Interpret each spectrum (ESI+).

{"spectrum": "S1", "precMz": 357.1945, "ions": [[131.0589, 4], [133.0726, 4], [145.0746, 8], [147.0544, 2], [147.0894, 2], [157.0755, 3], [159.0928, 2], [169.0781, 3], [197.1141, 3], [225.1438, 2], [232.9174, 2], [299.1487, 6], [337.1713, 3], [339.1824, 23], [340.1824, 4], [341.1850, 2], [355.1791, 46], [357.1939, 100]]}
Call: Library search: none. Formula candidates: C17H30N2O4P+ 0.60. Top candidate: [M+H]+ of C17H29N2O4P. Assuming C17H30N2O4P+: peaks explained: 339.1824 C17H28N2O3P+, 157.0755 C10H9N2+, 147.0544 C8H7N2O+. Neutral losses: H2O to 339.1824. tR 98 s.

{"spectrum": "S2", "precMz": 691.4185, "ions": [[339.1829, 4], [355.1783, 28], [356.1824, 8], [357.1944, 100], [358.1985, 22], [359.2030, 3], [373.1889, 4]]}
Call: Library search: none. Formula candidates: C37H59N2O10+ 0.15. tR 98 s.

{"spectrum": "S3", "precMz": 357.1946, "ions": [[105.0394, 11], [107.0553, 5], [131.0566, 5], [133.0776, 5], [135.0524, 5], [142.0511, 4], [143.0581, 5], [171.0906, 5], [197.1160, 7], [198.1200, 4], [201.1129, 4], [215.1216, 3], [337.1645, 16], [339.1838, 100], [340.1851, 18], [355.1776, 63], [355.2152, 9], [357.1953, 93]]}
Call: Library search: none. Formula candidates: C17H30N2O4P+ 0.61. Top candidate: [M+H]+ of C17H29N2O4P. Assuming C17H30N2O4P+: fragments: 339.1838 C17H28N2O3P+, 143.0581 C2H12N2O3P+. Neutral losses: H2O to 339.1838. tR 101 s.

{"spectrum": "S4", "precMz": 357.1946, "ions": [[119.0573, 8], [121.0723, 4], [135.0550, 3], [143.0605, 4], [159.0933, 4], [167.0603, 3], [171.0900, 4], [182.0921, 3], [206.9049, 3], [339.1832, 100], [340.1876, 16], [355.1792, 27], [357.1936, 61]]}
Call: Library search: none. Formula candidates: C17H30N2O4P+ 0.78. Top candidate: [M+H]+ of C17H29N2O4P. Neutral losses: H2O to 339.1832. tR 105 s.

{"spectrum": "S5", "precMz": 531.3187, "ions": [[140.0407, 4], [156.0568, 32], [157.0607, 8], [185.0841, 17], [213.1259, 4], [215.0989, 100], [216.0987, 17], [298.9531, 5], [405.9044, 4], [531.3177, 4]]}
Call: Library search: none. Formula candidates: C28H43N4O6+ 0.14. tR 107 s.

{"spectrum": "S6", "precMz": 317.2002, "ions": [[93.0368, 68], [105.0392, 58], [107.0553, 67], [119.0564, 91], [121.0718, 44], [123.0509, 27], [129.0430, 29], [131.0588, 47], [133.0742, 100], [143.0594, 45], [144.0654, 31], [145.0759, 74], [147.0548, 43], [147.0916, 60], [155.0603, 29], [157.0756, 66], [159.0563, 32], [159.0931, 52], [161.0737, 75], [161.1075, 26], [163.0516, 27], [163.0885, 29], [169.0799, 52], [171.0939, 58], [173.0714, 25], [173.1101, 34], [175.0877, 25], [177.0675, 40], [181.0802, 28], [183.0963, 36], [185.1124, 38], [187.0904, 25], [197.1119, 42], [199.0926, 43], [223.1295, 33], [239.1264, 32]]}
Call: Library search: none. No confident formula. Fragments with one fitting formula: 161.1075 C10H13N2+, 157.0756 C10H9N2+, 147.0916 C9H11N2+, 145.0759 C9H9N2+. tR 152 s.

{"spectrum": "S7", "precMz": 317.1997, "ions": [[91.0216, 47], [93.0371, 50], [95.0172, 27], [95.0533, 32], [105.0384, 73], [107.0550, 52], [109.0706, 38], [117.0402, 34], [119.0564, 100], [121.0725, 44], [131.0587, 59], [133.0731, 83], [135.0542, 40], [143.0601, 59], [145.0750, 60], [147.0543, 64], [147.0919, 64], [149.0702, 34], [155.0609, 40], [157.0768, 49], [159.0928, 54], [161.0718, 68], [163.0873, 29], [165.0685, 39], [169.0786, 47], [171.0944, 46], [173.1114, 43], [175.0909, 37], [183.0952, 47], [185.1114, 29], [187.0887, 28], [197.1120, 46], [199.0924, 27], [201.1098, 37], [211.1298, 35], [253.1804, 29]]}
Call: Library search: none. No confident formula. Fragments with one fitting formula: 155.0609 C10H7N2+, 147.0919 C9H11N2+, 143.0601 C9H7N2+. tR 153 s.

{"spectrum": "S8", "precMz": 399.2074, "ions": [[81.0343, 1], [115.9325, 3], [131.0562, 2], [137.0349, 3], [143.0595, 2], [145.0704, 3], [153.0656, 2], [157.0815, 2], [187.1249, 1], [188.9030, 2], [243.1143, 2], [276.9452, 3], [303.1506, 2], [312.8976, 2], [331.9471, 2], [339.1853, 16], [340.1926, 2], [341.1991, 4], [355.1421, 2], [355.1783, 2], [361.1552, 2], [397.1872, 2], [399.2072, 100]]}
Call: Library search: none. No confident formula. Neutral losses: C2H4O2 to 339.1853. Fragments with one fitting formula: 153.0656 C7H9N2O2+. tR 167 s.

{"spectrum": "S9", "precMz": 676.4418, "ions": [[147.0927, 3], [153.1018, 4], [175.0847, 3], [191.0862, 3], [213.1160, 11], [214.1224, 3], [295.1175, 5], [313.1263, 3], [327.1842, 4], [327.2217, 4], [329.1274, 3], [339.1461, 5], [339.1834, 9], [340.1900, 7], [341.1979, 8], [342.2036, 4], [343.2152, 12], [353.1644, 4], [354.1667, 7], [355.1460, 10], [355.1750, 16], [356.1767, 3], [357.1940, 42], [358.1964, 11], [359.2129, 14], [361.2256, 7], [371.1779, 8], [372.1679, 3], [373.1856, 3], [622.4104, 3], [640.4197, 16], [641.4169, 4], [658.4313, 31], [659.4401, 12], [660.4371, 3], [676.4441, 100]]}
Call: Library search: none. No confident formula. Neutral losses: H2O to 658.4313, 2 H2O to 640.4197. tR 177 s.

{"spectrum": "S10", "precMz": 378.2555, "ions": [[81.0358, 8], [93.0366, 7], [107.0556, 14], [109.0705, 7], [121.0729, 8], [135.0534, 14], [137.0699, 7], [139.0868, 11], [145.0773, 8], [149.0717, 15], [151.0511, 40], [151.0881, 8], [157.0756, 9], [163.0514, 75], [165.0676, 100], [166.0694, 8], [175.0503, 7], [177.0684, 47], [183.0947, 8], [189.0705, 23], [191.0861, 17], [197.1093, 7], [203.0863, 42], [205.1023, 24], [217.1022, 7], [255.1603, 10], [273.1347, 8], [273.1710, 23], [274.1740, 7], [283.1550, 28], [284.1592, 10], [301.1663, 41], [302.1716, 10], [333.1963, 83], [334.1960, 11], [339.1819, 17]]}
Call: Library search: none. No confident formula. Neutral losses: C2H7N to 333.1963. Fragments with one fitting formula: 157.0756 C10H9N2+, 139.0868 C7H11N2O+. tR 195 s.

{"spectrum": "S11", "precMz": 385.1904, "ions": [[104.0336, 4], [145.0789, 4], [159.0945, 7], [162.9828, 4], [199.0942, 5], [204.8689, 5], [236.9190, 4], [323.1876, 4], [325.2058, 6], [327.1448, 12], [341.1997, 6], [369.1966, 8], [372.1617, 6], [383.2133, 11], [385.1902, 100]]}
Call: Best ion formula, uncertain: C25H25N2O2+. A better scan would help confirm this. tR 197 s.

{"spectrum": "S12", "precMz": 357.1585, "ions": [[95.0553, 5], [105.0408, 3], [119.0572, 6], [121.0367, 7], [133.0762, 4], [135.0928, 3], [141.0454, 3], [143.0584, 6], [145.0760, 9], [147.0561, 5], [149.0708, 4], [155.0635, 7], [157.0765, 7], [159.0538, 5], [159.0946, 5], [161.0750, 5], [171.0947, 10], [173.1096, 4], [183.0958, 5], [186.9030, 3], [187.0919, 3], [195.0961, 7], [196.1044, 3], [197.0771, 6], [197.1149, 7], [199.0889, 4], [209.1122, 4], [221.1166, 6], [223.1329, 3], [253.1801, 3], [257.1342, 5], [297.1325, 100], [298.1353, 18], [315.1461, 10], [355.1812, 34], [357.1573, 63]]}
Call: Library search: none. No confident formula. Neutral losses: C2H2O to 315.1461. Fragments with one fitting formula: 157.0765 C10H9N2+, 145.0760 C9H9N2+. tR 202 s.

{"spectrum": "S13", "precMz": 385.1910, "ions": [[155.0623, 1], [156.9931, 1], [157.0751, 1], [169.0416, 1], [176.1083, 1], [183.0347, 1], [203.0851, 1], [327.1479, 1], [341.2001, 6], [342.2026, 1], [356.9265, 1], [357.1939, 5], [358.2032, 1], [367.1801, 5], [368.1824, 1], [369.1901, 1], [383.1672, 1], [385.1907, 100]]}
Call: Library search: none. No confident formula. Neutral losses: H2O to 367.1801, CO2 to 341.2001. tR 206 s.

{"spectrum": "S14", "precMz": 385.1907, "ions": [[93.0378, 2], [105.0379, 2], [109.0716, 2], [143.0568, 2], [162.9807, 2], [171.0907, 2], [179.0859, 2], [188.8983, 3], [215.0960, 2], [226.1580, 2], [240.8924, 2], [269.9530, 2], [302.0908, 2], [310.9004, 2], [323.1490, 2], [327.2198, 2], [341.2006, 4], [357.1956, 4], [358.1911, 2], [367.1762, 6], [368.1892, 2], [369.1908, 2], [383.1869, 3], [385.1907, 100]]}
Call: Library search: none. No confident formula. Neutral losses: CO to 357.1956, CO2 to 341.2006. tR 209 s.

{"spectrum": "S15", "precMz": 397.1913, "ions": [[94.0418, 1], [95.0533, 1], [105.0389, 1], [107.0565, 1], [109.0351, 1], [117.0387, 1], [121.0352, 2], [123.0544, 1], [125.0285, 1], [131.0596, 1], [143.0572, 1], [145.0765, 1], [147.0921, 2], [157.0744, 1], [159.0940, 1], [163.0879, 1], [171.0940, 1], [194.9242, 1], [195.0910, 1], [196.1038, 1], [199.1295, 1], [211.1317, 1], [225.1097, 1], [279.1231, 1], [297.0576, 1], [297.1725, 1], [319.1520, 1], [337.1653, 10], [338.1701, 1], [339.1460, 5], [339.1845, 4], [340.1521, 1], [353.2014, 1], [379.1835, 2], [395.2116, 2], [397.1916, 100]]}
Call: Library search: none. No confident formula. Neutral losses: CO2 to 353.2014. Fragments with one fitting formula: 147.0921 C9H11N2+, 145.0765 C9H9N2+. tR 217 s.

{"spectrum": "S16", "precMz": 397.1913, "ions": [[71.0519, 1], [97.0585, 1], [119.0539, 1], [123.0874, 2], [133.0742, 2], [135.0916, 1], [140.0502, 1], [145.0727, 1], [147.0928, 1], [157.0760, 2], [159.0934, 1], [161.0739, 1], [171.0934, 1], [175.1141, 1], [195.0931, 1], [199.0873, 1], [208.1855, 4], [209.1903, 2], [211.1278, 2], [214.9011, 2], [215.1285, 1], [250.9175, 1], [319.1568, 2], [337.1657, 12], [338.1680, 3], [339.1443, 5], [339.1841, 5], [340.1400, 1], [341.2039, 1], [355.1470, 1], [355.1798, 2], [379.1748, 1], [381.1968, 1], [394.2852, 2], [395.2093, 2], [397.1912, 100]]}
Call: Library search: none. No confident formula. Neutral losses: C2H2O to 355.1798. Fragments with one fitting formula: 157.0760 C10H9N2+, 135.0916 C8H11N2+. tR 219 s.

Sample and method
Sample origin: Sarcophyton glaucum
Instrument: maXis
Material: soft coral tissue, dried
Extract: dichloromethane-methanol (1:1)
Method: C18 reverse phase, ESI positive, maXis
Genotype: clade F
Latitude and longitude as deposited: 7.54 N, 134.47 E
Title: Sarcophyton coral samples from Palau
